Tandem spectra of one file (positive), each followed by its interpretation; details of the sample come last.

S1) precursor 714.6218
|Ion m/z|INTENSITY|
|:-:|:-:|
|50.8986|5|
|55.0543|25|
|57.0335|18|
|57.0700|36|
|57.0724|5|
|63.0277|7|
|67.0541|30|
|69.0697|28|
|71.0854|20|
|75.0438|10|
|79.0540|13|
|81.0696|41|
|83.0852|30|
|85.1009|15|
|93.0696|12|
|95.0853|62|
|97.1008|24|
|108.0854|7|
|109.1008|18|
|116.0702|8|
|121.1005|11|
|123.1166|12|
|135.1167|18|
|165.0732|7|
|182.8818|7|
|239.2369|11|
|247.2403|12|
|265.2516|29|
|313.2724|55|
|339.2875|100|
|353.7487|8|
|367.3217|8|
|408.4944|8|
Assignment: Ion formula probably C42H84NO7+. Confidence 0.80. Observed at 9.0 min.
Assigned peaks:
  m/z 367.3217 C23H43O3+
  m/z 239.2369 C16H31O+
  m/z 135.1167 C10H15+
  m/z 123.1166 C9H15+
  m/z 121.1005 C9H13+
  m/z 109.1008 C8H13+
  m/z 97.1008 C7H13+
  m/z 95.0853 C7H11+
  m/z 93.0696 C7H9+
  m/z 85.1009 C6H13+
  m/z 83.0852 C6H11+
  m/z 81.0696 C6H9+
  m/z 79.0540 C6H7+
  m/z 75.0438 C3H7O2+
  m/z 71.0854 C5H11+
  m/z 69.0697 C5H9+
  m/z 67.0541 C5H7+
  m/z 57.0700 C4H9+
  m/z 57.0335 C3H5O+
  m/z 55.0543 C4H7+

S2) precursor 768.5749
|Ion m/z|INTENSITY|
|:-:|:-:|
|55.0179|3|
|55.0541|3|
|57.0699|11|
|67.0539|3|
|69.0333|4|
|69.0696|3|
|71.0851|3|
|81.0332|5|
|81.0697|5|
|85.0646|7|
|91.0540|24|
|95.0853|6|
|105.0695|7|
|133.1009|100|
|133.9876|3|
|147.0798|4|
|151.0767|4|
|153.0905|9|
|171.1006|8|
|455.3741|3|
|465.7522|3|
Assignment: Likely formula C47H74O7 ([M+NH4]+, ion C47H78NO7+). Confidence 0.79. Observed at 9.0 min.
Structure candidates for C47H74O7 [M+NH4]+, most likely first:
  CCCCCCCCCCCCCCCCCC(=O)OCC(O)C1OC(c2ccc(CCC)cc2)OC2C(CCC)OC(c3ccc(CCC)cc3)OC12 (in silico), p=0.08
  CCCCCCCCCCCCCCCCCC(=O)OC(CO)C1OC(c2ccc(CCC)cc2)OC2C(CCC)OC(c3ccc(CCC)cc3)OC12 (in silico), p=0.05
  not listed, p=0.87
Assigned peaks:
  m/z 153.0905 C9H13O2+
  m/z 133.1009 C10H13+
  m/z 105.0695 C8H9+
  m/z 95.0853 C7H11+
  m/z 91.0540 C7H7+
  m/z 85.0646 C5H9O+
  m/z 81.0697 C6H9+
  m/z 81.0332 C5H5O+
  m/z 57.0699 C4H9+

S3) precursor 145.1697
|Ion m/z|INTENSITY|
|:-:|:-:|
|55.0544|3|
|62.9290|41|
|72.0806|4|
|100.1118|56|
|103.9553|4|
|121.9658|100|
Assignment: Likely formula C8H20N2 ([M+H]+, ion C8H21N2+). Much of the strong signal is not assigned to this ion. Observed at 9.0 min.

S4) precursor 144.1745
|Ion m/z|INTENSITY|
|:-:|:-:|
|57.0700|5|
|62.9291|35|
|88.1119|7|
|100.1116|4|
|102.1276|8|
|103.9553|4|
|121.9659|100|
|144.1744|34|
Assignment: Ion formula probably C9H22N+. Much of the strong signal is not assigned to this ion. Observed at 9.0 min.

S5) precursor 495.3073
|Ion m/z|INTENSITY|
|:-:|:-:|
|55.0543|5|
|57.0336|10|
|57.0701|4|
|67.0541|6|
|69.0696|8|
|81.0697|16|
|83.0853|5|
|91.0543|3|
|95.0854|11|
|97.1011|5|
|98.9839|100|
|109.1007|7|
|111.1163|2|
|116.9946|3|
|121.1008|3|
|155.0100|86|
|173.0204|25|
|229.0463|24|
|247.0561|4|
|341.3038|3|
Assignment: Likely formula C24H47O8P ([M+H]+, ion C24H48O8P+). Class: Glycerophospholipids. Confidence 0.99. Observed at 9.0 min.
Assigned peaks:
  m/z 229.0463 C6H14O7P+
  m/z 173.0204 C3H10O6P+
  m/z 155.0100 C3H8O5P+
  m/z 109.1007 C8H13+
  m/z 98.9839 H4O4P+
  m/z 97.1011 C7H13+
  m/z 95.0854 C7H11+
  m/z 83.0853 C6H11+
  m/z 81.0697 C6H9+
  m/z 69.0696 C5H9+
  m/z 67.0541 C5H7+
  m/z 57.0336 C3H5O+
  m/z 55.0543 C4H7+

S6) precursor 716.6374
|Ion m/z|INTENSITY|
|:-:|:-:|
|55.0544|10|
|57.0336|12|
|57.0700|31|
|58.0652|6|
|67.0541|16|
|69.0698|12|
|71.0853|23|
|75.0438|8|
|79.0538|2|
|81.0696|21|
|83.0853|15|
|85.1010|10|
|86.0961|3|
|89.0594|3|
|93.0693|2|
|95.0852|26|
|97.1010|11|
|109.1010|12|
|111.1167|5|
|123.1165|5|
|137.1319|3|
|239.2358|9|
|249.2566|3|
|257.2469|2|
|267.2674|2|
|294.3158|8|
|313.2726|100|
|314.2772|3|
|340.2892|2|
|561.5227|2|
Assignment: By mass alone: 111.1167 C8H15+, 109.1010 C8H13+, 97.1010 C7H13+, 95.0852 C7H11+, 85.1010 C6H13+, 83.0853 C6H11+, 81.0696 C6H9+, 75.0438 C3H7O2+, 71.0853 C5H11+, 69.0698 C5H9+, 67.0541 C5H7+, 58.0652 C3H8N+, 57.0700 C4H9+, 57.0336 C3H5O+, 55.0544 C4H7+. No formula scored well. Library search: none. Observed at 9.0 min.

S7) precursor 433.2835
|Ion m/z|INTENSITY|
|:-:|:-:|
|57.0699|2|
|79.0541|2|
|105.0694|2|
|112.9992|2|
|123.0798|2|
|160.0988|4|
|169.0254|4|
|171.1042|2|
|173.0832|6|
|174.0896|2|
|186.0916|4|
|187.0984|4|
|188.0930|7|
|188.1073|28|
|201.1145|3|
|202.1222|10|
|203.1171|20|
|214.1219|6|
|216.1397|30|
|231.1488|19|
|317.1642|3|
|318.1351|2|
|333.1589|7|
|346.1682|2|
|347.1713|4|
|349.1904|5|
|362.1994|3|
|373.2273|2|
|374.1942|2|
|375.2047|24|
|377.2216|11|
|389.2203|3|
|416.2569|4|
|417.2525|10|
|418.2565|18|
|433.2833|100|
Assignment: Ion formula C28H37N2O2+; adduct and structure open. Class: Quinolines and derivatives. Confidence 0.98. Observed at 9.0 min.
Assigned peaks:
  m/z 433.2833 precursor
  m/z 417.2525 C27H33N2O2+ (loss of CH4)
  m/z 416.2569 C28H34NO2+ (loss of NH3)
  m/z 377.2216 C24H29N2O2+ (loss of C4H8)
  m/z 373.2273 C25H29N2O+ (loss of C3H8O)
  m/z 349.1904 C22H25N2O2+ (loss of C6H12)
  m/z 333.1589 C21H21N2O2+
  m/z 317.1642 C21H21N2O+
  m/z 231.1488 C14H19N2O+
  m/z 214.1219 C14H16NO+
  m/z 202.1222 C13H16NO+
  m/z 201.1145 C13H15NO+•
  m/z 188.1073 C12H14NO+
  m/z 186.0916 C12H12NO+
  m/z 173.0832 C11H11NO+•
  m/z 160.0988 C10H12N2+•
  m/z 123.0798 C8H11O+
  m/z 105.0694 C8H9+
  m/z 79.0541 C6H7+
  m/z 57.0699 C4H9+

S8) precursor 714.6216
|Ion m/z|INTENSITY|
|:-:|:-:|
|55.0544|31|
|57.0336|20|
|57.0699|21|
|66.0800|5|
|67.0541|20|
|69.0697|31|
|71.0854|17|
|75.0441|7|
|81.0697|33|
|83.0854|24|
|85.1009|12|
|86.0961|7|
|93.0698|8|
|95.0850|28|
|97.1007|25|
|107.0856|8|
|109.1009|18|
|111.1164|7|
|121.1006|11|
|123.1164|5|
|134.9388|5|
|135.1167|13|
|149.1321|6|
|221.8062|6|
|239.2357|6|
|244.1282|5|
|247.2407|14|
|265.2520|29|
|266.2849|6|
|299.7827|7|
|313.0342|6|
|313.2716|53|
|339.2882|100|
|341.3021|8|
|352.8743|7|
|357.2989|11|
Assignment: [M+NH4]+ of C42H80O7; a weak lead is CCCCCCCCC=CCCCCCCCC(=O)OCC(COC(=O)CCCCCCCCCCCCCCCCC)OCC(O)CO or something close to it. Confidence 0.51. Observed at 9.1 min.
Assigned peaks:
  m/z 357.2989 C21H41O4+
  m/z 339.2882 C21H39O3+
  m/z 266.2849 C18H36N+
  m/z 265.2520 C18H33O+
  m/z 149.1321 C11H17+
  m/z 135.1167 C10H15+
  m/z 123.1164 C9H15+
  m/z 121.1006 C9H13+
  m/z 111.1164 C8H15+
  m/z 109.1009 C8H13+
  m/z 107.0856 C8H11+
  m/z 97.1007 C7H13+
  m/z 95.0850 C7H11+
  m/z 93.0698 C7H9+
  m/z 85.1009 C6H13+
  m/z 83.0854 C6H11+
  m/z 81.0697 C6H9+
  m/z 75.0441 C3H7O2+
  m/z 71.0854 C5H11+
  m/z 69.0697 C5H9+
  m/z 67.0541 C5H7+
  m/z 57.0699 C4H9+
  m/z 57.0336 C3H5O+
  m/z 55.0544 C4H7+

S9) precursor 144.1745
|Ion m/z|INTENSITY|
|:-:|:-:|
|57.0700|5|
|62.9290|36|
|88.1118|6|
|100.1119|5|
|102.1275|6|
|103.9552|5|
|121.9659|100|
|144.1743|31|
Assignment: Ion formula probably C9H22N+. Much of the strong signal is not assigned to this ion. Observed at 9.1 min.

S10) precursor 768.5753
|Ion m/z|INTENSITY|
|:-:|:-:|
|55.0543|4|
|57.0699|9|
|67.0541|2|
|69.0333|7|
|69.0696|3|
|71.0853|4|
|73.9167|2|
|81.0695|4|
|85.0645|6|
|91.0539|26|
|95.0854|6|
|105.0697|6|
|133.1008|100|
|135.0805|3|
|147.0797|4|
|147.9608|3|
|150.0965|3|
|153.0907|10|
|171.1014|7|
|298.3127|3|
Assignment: Likely formula C47H74O7 ([M+NH4]+, ion C47H78NO7+). Confidence 0.78. Observed at 9.1 min.
Structure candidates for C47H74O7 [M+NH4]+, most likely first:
  CCCCCCCCCCCCCCCCCC(=O)OCC(O)C1OC(c2ccc(CCC)cc2)OC2C(CCC)OC(c3ccc(CCC)cc3)OC12 (in silico), p=0.08
  CCCCCCCCCCCCCCCCCC(=O)OC(CO)C1OC(c2ccc(CCC)cc2)OC2C(CCC)OC(c3ccc(CCC)cc3)OC12 (in silico), p=0.05
  not listed, p=0.87
Assigned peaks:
  m/z 171.1014 C9H15O3+
  m/z 153.0907 C9H13O2+
  m/z 147.0797 C10H11O+
  m/z 133.1008 C10H13+
  m/z 105.0697 C8H9+
  m/z 95.0854 C7H11+
  m/z 91.0539 C7H7+
  m/z 85.0645 C5H9O+
  m/z 81.0695 C6H9+
  m/z 69.0333 C4H5O+
  m/z 57.0699 C4H9+

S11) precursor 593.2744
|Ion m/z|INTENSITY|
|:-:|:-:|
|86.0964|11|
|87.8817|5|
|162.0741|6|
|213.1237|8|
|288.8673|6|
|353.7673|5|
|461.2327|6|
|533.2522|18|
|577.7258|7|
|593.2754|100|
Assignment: Ion formula probably C35H37N4O5+. A better scan would help confirm this. Observed at 9.1 min.

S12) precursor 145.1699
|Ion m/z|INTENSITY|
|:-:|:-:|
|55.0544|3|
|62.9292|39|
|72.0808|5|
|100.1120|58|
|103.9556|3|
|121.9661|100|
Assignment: Likely formula C8H20N2 ([M+H]+, ion C8H21N2+). Much of the strong signal is not assigned to this ion. Observed at 9.1 min.

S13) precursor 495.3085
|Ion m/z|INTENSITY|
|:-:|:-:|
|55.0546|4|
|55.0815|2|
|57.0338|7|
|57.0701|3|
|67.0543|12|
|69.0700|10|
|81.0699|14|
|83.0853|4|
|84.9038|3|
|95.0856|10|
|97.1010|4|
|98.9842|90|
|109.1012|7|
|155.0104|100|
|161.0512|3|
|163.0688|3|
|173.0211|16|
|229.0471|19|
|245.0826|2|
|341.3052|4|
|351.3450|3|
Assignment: Likely formula C24H47O8P ([M+H]+, ion C24H48O8P+). Class: Glycerophospholipids. Confidence 0.99. Observed at 9.1 min.
Assigned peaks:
  m/z 341.3052 C21H41O3+
  m/z 229.0471 C6H14O7P+
  m/z 173.0211 C3H10O6P+
  m/z 155.0104 C3H8O5P+
  m/z 109.1012 C8H13+
  m/z 98.9842 H4O4P+
  m/z 97.1010 C7H13+
  m/z 95.0856 C7H11+
  m/z 83.0853 C6H11+
  m/z 81.0699 C6H9+
  m/z 69.0700 C5H9+
  m/z 67.0543 C5H7+
  m/z 57.0338 C3H5O+

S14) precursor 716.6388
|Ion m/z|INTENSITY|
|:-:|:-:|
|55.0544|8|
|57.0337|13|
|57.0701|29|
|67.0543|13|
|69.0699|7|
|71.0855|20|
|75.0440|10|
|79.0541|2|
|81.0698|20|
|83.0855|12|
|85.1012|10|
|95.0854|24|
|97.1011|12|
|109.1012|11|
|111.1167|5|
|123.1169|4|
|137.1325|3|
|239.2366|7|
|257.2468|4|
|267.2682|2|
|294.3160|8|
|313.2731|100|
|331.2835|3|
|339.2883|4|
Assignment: By mass alone: 109.1012 C8H13+, 97.1011 C7H13+, 95.0854 C7H11+, 85.1012 C6H13+, 83.0855 C6H11+, 81.0698 C6H9+, 75.0440 C3H7O2+, 71.0855 C5H11+, 69.0699 C5H9+, 67.0543 C5H7+, 57.0701 C4H9+, 57.0337 C3H5O+, 55.0544 C4H7+. Ranked ion formulas (unconfirmed): C42H86NO7+ 0.35. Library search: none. Observed at 9.1 min.

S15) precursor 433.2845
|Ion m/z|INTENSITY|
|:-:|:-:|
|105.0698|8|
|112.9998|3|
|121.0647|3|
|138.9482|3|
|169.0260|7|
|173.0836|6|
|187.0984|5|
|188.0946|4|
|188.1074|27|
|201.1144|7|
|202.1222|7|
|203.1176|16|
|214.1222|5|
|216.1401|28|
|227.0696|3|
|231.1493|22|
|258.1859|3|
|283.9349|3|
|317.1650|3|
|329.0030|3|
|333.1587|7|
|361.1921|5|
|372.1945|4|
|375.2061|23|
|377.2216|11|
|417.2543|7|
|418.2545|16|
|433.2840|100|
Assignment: Ion formula C28H37N2O2+; adduct and structure open. Class: Quinolines and derivatives. Confidence 0.98. Observed at 9.1 min.
Assigned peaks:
  m/z 433.2840 precursor
  m/z 417.2543 C27H33N2O2+ (loss of CH4)
  m/z 377.2216 C24H29N2O2+ (loss of C4H8)
  m/z 375.2061 C24H27N2O2+ (loss of C4H10)
  m/z 361.1921 C23H25N2O2+ (loss of C5H12)
  m/z 333.1587 C21H21N2O2+
  m/z 317.1650 C21H21N2O+
  m/z 258.1859 C17H24NO+
  m/z 231.1493 C14H19N2O+
  m/z 214.1222 C14H16NO+
  m/z 203.1176 C12H15N2O+
  m/z 202.1222 C13H16NO+
  m/z 201.1144 C13H15NO+•
  m/z 188.1074 C12H14NO+
  m/z 188.0946 C11H12N2O+•
  m/z 173.0836 C11H11NO+•
  m/z 121.0647 C8H9O+
  m/z 105.0698 C8H9+

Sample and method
Sample origin: Mus musculus
Mass spectrometer: Q Exactive
Material: feces
Method: Q Exactive
Strain: C57BL/6J
Study: Hyperglycemic Gut Antibiotic Resilience
